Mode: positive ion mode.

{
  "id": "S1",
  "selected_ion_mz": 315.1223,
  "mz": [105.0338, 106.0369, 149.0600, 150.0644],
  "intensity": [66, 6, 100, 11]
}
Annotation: [M+H]+ of C18H18O5, probably Diethylene glycol dibenzoate, O=C(OCCOCCOC(=O)c1ccccc1)c1ccccc1. Retention 1.7 min.
Peak formulas, by exact mass: m/z 105.0338 C7H5O+ benzoyl | m/z 149.0600 C9H9O2+ (*CCOC(=O)c1ccccc1)
Possible structures for C18H18O5 [M+H]+ (probability): 0.84 Diethylene glycol dibenzoate, O=C(OCCOCCOC(=O)c1ccccc1)c1ccccc1 | 0.16 other

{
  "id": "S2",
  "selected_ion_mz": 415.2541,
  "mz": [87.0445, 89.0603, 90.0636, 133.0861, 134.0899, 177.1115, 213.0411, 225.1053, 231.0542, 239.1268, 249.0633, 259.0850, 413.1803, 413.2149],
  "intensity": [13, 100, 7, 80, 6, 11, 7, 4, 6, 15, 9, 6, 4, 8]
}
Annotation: [M+H]+ of C18H38O10, probably Nonaethylene glycol, OCCOCCOCCOCCOCCOCCOCCOCCOCCO. A better scan would help confirm this. Retention 3.0 min.
Peak formulas, by exact mass: m/z 87.0445 C4H7O2+ | m/z 89.0603 C4H9O2+ (*CCOCCO) | m/z 133.0861 C6H13O3+ (*CCOCCOCCO) | m/z 177.1115 C8H17O4+ (*CCOCCOCCOCCO)
Possible structures for C18H38O10 [M+H]+ (probability): 0.90 Nonaethylene glycol, OCCOCCOCCOCCOCCOCCOCCOCCOCCO | 0.10 other

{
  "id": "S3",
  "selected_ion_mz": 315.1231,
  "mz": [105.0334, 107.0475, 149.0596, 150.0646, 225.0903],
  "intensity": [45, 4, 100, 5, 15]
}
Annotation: [M+H]+ of C18H18O5, probably Diethylene glycol dibenzoate, O=C(OCCOCCOC(=O)c1ccccc1)c1ccccc1. Retention 3.1 min.
Peak formulas, by exact mass: m/z 105.0334 C7H5O+ benzoyl | m/z 149.0596 C9H9O2+ (*CCOC(=O)c1ccccc1) | m/z 225.0903 C15H13O2+ (C3H6O3 lost)
Possible structures for C18H18O5 [M+H]+ (probability): 0.82 Diethylene glycol dibenzoate, O=C(OCCOCCOC(=O)c1ccccc1)c1ccccc1 | 0.18 other

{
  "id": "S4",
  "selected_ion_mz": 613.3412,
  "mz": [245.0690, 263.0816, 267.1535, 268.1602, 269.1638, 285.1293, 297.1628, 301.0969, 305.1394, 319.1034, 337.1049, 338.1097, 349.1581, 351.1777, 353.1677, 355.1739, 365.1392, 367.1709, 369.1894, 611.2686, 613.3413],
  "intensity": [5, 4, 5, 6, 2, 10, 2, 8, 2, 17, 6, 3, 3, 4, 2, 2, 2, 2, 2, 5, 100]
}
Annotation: The ion is C26H54NaO14+. This ion alone may not settle the call. Retention 3.4 min.

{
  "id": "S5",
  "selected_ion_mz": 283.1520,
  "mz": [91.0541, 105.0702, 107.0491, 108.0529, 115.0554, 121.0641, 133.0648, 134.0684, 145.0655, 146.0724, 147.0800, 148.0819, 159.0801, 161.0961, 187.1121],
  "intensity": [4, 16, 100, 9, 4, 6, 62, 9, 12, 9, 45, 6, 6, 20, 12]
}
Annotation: Small ions: 105.0702 C8H9+. Ranked ion formulas (unconfirmed): C15H23O5+ 0.21. Retention 3.6 min.

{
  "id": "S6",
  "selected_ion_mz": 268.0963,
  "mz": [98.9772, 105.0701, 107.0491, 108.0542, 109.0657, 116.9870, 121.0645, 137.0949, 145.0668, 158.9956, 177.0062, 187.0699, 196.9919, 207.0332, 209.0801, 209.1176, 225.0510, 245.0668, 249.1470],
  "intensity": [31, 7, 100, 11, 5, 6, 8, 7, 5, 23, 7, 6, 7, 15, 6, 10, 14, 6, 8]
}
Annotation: Tentative composition C16H14NO3+. Retention 3.6 min.
Peak formulas, by exact mass: m/z 105.0701 C8H9+ | m/z 107.0491 C7H7O+ | m/z 109.0657 C7H9O+ | m/z 121.0645 C8H9O+

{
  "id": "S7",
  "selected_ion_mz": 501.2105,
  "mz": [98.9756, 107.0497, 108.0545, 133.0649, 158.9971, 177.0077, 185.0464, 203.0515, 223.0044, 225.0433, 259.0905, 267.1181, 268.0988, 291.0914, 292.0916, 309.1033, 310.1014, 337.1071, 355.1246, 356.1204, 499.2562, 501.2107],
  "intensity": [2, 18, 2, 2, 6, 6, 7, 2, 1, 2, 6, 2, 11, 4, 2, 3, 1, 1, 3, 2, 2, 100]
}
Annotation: Ion C25H34NaO9+, likely [M+Na]+ of C25H34O9; structure open. Retention 3.6 min.

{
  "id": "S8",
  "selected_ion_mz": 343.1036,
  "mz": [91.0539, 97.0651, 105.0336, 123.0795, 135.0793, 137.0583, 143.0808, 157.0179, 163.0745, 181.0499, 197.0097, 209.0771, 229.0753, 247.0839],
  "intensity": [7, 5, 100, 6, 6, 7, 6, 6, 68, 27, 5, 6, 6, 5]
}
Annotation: Ion C15H19O9+, likely [M+H-H2O]+ of C15H20O10; structure open. A better scan would help confirm this. Retention 3.7 min.
Peak formulas, by exact mass: m/z 91.0539 C7H7+ | m/z 97.0651 C6H9O+ | m/z 105.0336 C7H5O+ | m/z 123.0795 C8H11O+ | m/z 163.0745 C10H11O2+ | m/z 181.0499 C9H9O4+
Possible structures for C15H20O10 [M+H-H2O]+ (probability): 0.24 COc1cc(C(=O)OCC2OC(O)C(O)C(O)C2O)cc(OC)c1O | 0.07 Benzoic acid + 1O, 2MeO, O-Hex, COc1cc(C(=O)OC2OC(CO)C(O)C(O)C2O)cc(OC)c1O | 0.04 COc1cc(C(=O)OC2C(O)OC(CO)C(O)C2O)cc(OC)c1O | 0.03 COc1cc(C(=O)OC2C(O)C(O)OC(CO)C2O)cc(OC)c1O (in silico) | 0.62 other

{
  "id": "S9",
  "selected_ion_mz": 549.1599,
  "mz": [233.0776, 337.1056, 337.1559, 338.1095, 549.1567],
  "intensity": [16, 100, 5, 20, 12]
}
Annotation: Tentatively COc1cc(C(=O)OCC2OC(Oc3cc(OC)c(OC)c(OC)c3)C(O)C(O)C2O)cc(OC)c1O or a related isomer (C24H30O13, [M+Na]+). This ion alone may not settle the call. Retention 3.7 min.
Peak formulas, by exact mass: m/z 233.0776 C11H14NaO4+ | m/z 337.1056 C18H18NaO5+ | m/z 549.1567 C24H30NaO13+ precursor

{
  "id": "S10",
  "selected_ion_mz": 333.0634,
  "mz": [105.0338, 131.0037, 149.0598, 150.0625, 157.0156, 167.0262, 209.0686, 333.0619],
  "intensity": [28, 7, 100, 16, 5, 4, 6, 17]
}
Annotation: [M+Na]+ of C12H14N4O4S, probably Sulfadimethoxine, COc1cc(NS(=O)(=O)c2ccc(N)cc2)nc(OC)n1. This ion alone may not settle the call. Retention 3.8 min.
Peak formulas, by exact mass: m/z 105.0338 C7H5O+ | m/z 149.0598 C9H9O2+ | m/z 167.0262 C5H8N2NaOS+ | m/z 209.0686 C11H10N2NaO+ | m/z 333.0619 C12H14N4NaO4S+ precursor

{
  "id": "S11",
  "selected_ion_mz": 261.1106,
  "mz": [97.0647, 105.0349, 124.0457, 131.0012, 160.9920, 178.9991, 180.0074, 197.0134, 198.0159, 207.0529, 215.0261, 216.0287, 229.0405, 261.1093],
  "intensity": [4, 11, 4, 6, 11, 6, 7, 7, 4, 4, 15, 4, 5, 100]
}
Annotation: The ion is C13H18NaO4+. This ion alone may not settle the call. Retention 4.5 min.

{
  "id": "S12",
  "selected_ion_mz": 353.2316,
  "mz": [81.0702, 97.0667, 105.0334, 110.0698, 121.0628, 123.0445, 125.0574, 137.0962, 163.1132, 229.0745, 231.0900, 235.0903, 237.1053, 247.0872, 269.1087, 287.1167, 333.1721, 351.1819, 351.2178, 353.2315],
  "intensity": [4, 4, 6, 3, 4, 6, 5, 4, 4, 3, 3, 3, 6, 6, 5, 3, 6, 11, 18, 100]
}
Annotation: The ion is C20H33O5+. A better scan would help confirm this. Retention 4.7 min.

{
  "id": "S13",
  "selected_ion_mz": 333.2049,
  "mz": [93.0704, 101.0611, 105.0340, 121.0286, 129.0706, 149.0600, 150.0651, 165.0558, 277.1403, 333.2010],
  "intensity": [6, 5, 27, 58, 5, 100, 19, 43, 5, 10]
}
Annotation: Tentative composition C20H29O4+. The call may need more than this one scan. Retention 5.1 min.
Peak formulas, by exact mass: m/z 93.0704 C7H9+ | m/z 105.0340 C7H5O+ | m/z 121.0286 C7H5O2+ | m/z 129.0706 C10H9+ | m/z 149.0600 C9H9O2+ | m/z 165.0558 C9H9O3+

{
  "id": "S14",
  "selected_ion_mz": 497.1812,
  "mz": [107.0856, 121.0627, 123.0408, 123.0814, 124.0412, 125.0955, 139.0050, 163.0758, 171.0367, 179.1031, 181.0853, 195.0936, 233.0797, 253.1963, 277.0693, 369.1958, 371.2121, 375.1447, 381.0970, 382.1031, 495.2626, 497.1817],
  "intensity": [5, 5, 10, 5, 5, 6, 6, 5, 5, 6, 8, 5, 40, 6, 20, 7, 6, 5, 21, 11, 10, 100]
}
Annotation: Ion C25H30NaO9+, likely [M+Na]+ of C25H30O9; structure open. Class: Benzene and substituted derivatives. A better scan would help confirm this. Retention 5.6 min.
Peak formulas, by exact mass: m/z 107.0856 C8H11+ | m/z 121.0627 C6H10NaO+ | m/z 123.0814 C8H11O+ | m/z 125.0955 C8H13O+ | m/z 163.0758 C10H11O2+ | m/z 181.0853 C10H13O3+ | m/z 253.1963 C19H25+ | m/z 375.1447 C20H23O7+ | m/z 381.0970 C19H18NaO7+ | m/z 382.1031 C19H19NaO7+• | m/z 497.1817 C25H30NaO9+ precursor

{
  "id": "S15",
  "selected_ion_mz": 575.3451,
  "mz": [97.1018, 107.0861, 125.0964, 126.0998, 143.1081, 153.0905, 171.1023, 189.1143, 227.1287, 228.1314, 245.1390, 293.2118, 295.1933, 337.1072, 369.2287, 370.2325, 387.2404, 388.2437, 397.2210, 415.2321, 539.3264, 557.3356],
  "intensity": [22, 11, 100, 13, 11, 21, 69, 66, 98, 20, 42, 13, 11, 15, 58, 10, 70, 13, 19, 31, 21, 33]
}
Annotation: Tentative composition C29H51O11+. Retention 5.7 min.
Peak formulas, by exact mass: m/z 97.1018 C7H13+ | m/z 107.0861 C8H11+ | m/z 125.0964 C8H13O+ | m/z 153.0905 C9H13O2+ | m/z 171.1023 C9H15O3+ | m/z 227.1287 C12H19O4+ | m/z 245.1390 C12H21O5+ | m/z 293.2118 C18H29O3+ | m/z 369.2287 C20H33O6+ | m/z 387.2404 C20H35O7+ | m/z 397.2210 C21H33O7+ | m/z 415.2321 C21H35O8+ | m/z 557.3356 C29H49O10+ (H2O lost)

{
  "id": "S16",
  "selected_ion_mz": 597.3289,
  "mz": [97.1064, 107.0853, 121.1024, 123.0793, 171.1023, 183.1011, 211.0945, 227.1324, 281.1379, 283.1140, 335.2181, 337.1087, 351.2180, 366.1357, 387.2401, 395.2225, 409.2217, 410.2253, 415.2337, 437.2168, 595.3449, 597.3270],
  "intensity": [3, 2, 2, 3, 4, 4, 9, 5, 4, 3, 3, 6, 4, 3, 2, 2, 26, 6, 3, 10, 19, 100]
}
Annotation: Tentative composition C29H50NaO11+. Retention 5.7 min.
Peak formulas, by exact mass: m/z 107.0853 C8H11+ | m/z 171.1023 C9H15O3+ | m/z 183.1011 C10H15O3+ | m/z 211.0945 C9H16NaO4+ | m/z 335.2181 C18H32NaO4+ | m/z 337.1087 C11H22NaO10+ | m/z 351.2180 C20H31O5+ | m/z 387.2401 C20H35O7+ | m/z 415.2337 C21H35O8+ | m/z 437.2168 C21H34NaO8+ | m/z 597.3270 C29H50NaO11+ precursor

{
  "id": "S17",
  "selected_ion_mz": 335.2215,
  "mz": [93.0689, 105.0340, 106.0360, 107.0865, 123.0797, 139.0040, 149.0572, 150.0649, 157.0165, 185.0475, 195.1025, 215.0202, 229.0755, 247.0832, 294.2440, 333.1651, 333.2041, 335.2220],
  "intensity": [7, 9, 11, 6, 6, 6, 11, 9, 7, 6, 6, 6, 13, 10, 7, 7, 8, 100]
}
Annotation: Tentative composition C20H31O4+. Retention 5.8 min.

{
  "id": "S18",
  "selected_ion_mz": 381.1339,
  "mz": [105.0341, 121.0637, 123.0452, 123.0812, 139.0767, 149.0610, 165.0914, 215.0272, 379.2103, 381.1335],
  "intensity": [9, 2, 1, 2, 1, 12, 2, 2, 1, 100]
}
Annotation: Small ions: 123.0812 C8H11O+. Retention 6.0 min.

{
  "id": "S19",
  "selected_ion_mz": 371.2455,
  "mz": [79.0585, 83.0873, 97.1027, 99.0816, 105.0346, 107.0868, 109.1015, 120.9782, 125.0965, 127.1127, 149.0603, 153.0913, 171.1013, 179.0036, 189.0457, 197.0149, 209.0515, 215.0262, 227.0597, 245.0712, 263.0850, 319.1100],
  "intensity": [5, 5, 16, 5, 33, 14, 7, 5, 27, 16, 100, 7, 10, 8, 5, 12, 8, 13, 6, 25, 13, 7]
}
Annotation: Small ions: 127.1127 C8H15O+, 109.1015 C8H13+. Retention 6.1 min.

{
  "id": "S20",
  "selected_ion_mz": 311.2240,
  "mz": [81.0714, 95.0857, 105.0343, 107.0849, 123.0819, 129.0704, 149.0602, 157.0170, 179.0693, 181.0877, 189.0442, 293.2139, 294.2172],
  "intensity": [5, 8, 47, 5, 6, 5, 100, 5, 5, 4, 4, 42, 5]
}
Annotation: Ion C18H31O4+, likely [M+H]+ of C18H30O4; structure open. Retention 6.2 min.
Peak formulas, by exact mass: m/z 95.0857 C7H11+ | m/z 105.0343 C7H5O+ | m/z 107.0849 C8H11+ | m/z 129.0704 C10H9+ | m/z 149.0602 C9H9O2+

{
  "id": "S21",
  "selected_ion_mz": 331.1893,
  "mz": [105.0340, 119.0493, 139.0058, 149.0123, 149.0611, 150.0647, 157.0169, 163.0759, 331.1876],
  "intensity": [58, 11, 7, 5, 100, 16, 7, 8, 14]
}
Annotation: Tentative composition C18H28NaO4+. Retention 6.3 min.

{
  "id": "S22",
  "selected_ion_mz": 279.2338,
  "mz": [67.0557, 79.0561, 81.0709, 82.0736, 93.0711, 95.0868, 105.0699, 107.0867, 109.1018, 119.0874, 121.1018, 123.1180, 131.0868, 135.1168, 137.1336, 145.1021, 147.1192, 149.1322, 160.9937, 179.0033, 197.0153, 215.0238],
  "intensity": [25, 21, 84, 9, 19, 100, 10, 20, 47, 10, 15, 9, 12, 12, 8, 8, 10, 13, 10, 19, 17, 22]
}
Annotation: The ion is C18H31O2+. A better scan would help confirm this. Retention 6.5 min.

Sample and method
Organism or sample type: Homo sapiens
Mass spectrometer: maXis
Clinical group: preterm infant
Method: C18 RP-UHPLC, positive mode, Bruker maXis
Material: infant stool
Study: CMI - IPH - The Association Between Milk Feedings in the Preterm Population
